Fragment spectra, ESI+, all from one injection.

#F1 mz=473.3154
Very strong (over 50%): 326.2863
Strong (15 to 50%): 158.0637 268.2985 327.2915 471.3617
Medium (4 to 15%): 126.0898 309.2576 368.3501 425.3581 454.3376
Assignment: The ion is C29H46O3P+. This scan alone may not settle the call. Some main peaks are unassigned, so the spectrum may be mixed. Retention time: 590 s.

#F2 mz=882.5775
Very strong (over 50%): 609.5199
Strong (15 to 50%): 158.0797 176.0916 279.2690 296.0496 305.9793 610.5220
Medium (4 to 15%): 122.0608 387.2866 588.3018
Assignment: No annotation. Retention time: 664 s.

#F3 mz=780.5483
Very strong (over 50%): 146.9816 [C2H5NaO4P+] 184.0724
Strong (15 to 50%): 577.5180 597.4837 599.4980 721.4742 [C39H71NaO8P+ loss of C3H9N] 723.4908 [C39H73NaO8P+ loss of C3H7N] 780.5481 [precursor]
Medium (4 to 15%): 575.5005 600.5054
Assignment: Tentative composition C42H80NNaO8P+. Retention time: 665 s.

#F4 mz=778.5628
Very strong (over 50%): 184.0724
Strong (15 to 50%): 146.9807 [C2H5NaO4P+] 723.4904
Medium (4 to 15%): 185.0752 577.5176 599.5007 719.4964 [C40H73NaO7P+ loss of C3H9N] 724.4933 778.5648 [precursor]
Weak (up to 4%): 600.5012
Assignment: Tentative composition C43H82NNaO7P+. Class: Glycerophospholipids. Retention time: 611 s.

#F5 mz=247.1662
Very strong (over 50%): 124.0863 [C6H10N3+]
Strong (15 to 50%): 148.0866 [C8H10N3+ loss of C4H9N3]
Medium (4 to 15%): 107.0600 [C6H7N2+] 125.0897 165.1141 [C8H13N4+ loss of C4H6N2]
Weak (up to 4%): 83.0608 189.1143
Assignment: Tentative composition C12H19N6+. Retention time: 788 s.

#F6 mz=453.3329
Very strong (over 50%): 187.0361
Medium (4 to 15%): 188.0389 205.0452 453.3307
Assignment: Tentative composition C28H46NaO3+. Retention time: 643 s.
Chance of each structure for C28H46O3 [M+Na]+: 11% Cc1c(O)cc2c(c1C=O)OC(C)(CCCC(C)CCCC(C)CCCC(C)C)CC2; 10% Cc1cc(O)c(C=O)c2c1OC(C)(CCCC(C)CCCC(C)CCCC(C)C)CC2; 6% CC(=O)c1c(O)ccc2c1OC(C)(CCCC(C)CCCC(C)CCCC(C)C)CC2; 4% CC(=O)c1cc2c(cc1O)OC(C)(CCCC(C)CCCC(C)CCCC(C)C)CC2; 69% none of these

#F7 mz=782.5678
Very strong (over 50%): 184.0727 [C5H15NO4P+]
Strong (15 to 50%): 146.9811 599.4994 723.4924 [C41H72O8P+ loss of C3H9N] 780.5519 782.5667 [precursor]
Medium (4 to 15%): 577.5180 [C37H69O4+] 597.4854 600.5040 721.4768
Assignment: Tentative composition C44H81NO8P+. Retention time: 789 s.

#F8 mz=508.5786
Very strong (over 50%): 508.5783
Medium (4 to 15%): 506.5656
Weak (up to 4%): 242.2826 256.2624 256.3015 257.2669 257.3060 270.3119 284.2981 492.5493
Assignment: Tentative composition C35H74N+. Retention time: 718 s.

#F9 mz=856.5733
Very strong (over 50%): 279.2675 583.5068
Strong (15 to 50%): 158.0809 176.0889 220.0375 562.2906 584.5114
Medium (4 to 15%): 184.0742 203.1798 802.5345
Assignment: Unassigned. Retention time: 664 s.

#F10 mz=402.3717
Very strong (over 50%): 150.0909 [C9H12NO+] 402.3709 [precursor]
Strong (15 to 50%): 132.0778
Medium (4 to 15%): 105.0680 [C8H9+] 119.0856 [C9H11+] 151.0950
Weak (up to 4%): 133.0793
Assignment: Ion C27H48NO+, likely [M+H]+ of C27H47NO; structure open. Retention time: 631 s.
Chance of each structure for C27H47NO [M+H]+: 18% N-octadecyl-3-phenylpropanamide, CCCCCCCCCCCCCCCCCCNC(=O)CCc1ccccc1; 11% CCCCCCCCCCCCCCCCCCNC(=O)c1ccc(CC)cc1 (in silico); 71% none of these

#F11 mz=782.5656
Very strong (over 50%): 146.9803 [C2H5NaO4P+] 184.0726 782.5645 [precursor]
Strong (15 to 50%): 597.4887 598.4871 599.4981 721.4751 723.4914 [C39H73NaO8P+ loss of C3H9N] 780.5505
Medium (4 to 15%): 722.4737
Assignment: Tentative composition C42H82NNaO8P+. Class: Glycerophospholipids. Retention time: 739 s.

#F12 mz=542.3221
Very strong (over 50%): 184.0729
Strong (15 to 50%): 146.9813 [C2H5NaO4P+]
Medium (4 to 15%): 185.0761 337.2732 483.2476 [C23H41NaO7P+ loss of C3H9N] 542.3224 [precursor]
Weak (up to 4%): 124.9995 338.2771 484.2500
Assignment: Tentative composition C26H50NNaO7P+. Retention time: 790 s.

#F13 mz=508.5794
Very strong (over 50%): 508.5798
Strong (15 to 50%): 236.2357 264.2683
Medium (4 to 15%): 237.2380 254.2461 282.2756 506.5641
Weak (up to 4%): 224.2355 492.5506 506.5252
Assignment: Tentative composition C35H74N+. This scan alone may not settle the call. Retention time: 648 s.

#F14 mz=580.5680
Very strong (over 50%): 278.2825 [C19H36N+]
Strong (15 to 50%): 279.2865
Medium (4 to 15%): 266.2853 [C18H36N+] 282.2783 [C18H36NO+] 296.2901 297.3011 562.5584 [C37H72NO2+ loss of H2O]
Weak (up to 4%): 264.2663 267.2851 563.5555
Assignment: A weak lead: Cer 37:1;O2, C37H73NO3, [M+H]+. Retention time: 746 s.

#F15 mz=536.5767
Very strong (over 50%): 536.5767 [precursor]
Medium (4 to 15%): 250.2510 [C17H32N+] 268.2640 [C17H34NO+] 282.2784 [C18H36NO+] 284.2954 [C18H38NO+]
Weak (up to 4%): 251.2590 285.3005 520.5812 534.5588 534.5926
Assignment: Tentative composition C36H74NO+. Retention time: 705 s.
Chance of each structure for C36H73NO [M+H]+: 46% N-octadecyloctadecanamide, CCCCCCCCCCCCCCCCCCNC(=O)CCCCCCCCCCCCCCCCC; 54% none of these

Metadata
Source given for the study: food metagenome
Acquired on: maXis
Study design: A diverse collection of food and beverage samples (fruit, vegetables, meat, fish, dairy, tea, coffee) was profiled by LC-MS for the Global FoodOmics project. The data support a Qemistree molecular-family analysis of food chemistry rather than a controlled comparison.
Material: Chuck_roast_raw
Project: Qemistree Food data set with inputs
Tags: food, metabolome, Global FoodOmics
Accession: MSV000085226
